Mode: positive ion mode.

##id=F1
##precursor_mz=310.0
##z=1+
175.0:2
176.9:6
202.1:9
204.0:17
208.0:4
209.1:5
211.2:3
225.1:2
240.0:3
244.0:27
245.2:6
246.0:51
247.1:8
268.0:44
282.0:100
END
Likely inorganic or metal-containing ion. A better scan would help confirm this. (p = 0.78). Observed at 260 s. CE 35.

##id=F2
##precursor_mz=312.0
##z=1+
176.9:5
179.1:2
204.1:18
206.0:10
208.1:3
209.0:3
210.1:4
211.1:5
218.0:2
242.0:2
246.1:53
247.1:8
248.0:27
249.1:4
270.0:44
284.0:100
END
Likely inorganic or metal-containing ion. A better scan would help confirm this. (p = 0.78). Observed at 265 s. CE 35.

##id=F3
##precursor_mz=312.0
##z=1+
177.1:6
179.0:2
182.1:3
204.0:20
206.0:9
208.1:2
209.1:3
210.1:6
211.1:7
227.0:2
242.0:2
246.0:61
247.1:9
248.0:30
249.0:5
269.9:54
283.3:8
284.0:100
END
Likely inorganic or metal-containing ion. A better scan would help confirm this. (p = 0.78). Observed at 257 s. CE 35.

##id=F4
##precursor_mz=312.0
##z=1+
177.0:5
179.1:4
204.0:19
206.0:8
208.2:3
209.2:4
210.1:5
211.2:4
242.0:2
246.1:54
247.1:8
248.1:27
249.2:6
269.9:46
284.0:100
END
Likely inorganic or metal-containing ion. A better scan would help confirm this. (p = 0.78). Observed at 255 s. CE 35.

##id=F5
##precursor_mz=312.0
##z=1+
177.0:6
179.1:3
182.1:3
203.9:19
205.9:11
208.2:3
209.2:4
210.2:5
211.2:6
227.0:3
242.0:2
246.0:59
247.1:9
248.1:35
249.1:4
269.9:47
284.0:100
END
Likely inorganic or metal-containing ion. A better scan would help confirm this. (p = 0.78). Observed at 260 s. CE 35.

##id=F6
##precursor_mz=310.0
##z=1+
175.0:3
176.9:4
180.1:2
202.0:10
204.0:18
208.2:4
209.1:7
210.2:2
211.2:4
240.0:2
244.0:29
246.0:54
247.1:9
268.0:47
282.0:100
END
Likely inorganic or metal-containing ion. A better scan would help confirm this. (p = 0.78). Observed at 263 s. CE 35.

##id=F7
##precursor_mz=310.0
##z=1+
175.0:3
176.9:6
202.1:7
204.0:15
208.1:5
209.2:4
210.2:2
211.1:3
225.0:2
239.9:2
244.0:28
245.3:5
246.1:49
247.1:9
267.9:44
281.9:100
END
Likely inorganic or metal-containing ion. A better scan would help confirm this. (p = 0.78). Observed at 265 s. CE 35.

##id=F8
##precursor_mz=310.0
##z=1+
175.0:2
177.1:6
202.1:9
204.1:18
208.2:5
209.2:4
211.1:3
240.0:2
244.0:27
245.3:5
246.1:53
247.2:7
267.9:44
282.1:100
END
Likely inorganic or metal-containing ion. A better scan would help confirm this. (p = 0.78). Observed at 266 s. CE 35.

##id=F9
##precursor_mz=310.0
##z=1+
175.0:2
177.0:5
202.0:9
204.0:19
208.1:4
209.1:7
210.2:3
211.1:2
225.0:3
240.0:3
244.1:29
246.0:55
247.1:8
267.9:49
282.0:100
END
Likely inorganic or metal-containing ion. A better scan would help confirm this. (p = 0.78). Observed at 258 s. CE 35.

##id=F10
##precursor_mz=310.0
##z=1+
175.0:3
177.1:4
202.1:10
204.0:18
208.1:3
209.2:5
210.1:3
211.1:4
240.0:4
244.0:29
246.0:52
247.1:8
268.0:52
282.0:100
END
Likely inorganic or metal-containing ion. A better scan would help confirm this. (p = 0.78). Observed at 261 s. CE 35.

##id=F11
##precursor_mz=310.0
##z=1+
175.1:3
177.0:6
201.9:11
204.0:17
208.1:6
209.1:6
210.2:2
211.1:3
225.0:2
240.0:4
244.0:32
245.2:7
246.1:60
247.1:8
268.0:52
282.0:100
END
Likely inorganic or metal-containing ion. A better scan would help confirm this. (p = 0.78). Observed at 255 s. CE 35.

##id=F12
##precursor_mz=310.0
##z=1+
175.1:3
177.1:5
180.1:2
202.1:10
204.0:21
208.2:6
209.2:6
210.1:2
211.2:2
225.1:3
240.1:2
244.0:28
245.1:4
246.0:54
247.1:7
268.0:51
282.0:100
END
Likely inorganic or metal-containing ion. A better scan would help confirm this. (p = 0.78). Observed at 268 s. CE 35.

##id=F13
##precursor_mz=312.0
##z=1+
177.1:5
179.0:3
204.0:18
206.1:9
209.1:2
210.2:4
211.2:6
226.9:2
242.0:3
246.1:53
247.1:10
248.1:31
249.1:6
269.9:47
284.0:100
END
Likely inorganic or metal-containing ion. A better scan would help confirm this. (p = 0.78). Observed at 263 s. CE 35.

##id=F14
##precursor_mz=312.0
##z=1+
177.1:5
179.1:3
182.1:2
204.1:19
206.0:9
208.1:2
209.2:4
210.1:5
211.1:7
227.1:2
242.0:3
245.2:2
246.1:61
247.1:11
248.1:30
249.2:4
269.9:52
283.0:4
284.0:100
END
Likely inorganic or metal-containing ion. A better scan would help confirm this. (p = 0.78). Observed at 267 s. CE 35.

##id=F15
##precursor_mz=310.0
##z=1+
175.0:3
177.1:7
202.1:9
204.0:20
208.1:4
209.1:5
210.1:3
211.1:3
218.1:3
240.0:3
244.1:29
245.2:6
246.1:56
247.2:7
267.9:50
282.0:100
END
Likely inorganic or metal-containing ion. A better scan would help confirm this. (p = 0.78). Observed at 256 s. CE 35.

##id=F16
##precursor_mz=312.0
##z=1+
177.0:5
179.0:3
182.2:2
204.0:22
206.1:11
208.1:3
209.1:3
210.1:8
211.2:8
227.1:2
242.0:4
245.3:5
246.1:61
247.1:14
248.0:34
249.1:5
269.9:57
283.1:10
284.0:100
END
Likely inorganic or metal-containing ion. A better scan would help confirm this. (p = 0.78). Observed at 262 s. CE 35.

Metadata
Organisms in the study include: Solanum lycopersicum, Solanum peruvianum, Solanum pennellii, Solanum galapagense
MS platform: LTQ-FT (Thermo Fisher Scientific)
Sample: organism: Solanum pennellii; cultivar: LA0716; tissue: fruit
Data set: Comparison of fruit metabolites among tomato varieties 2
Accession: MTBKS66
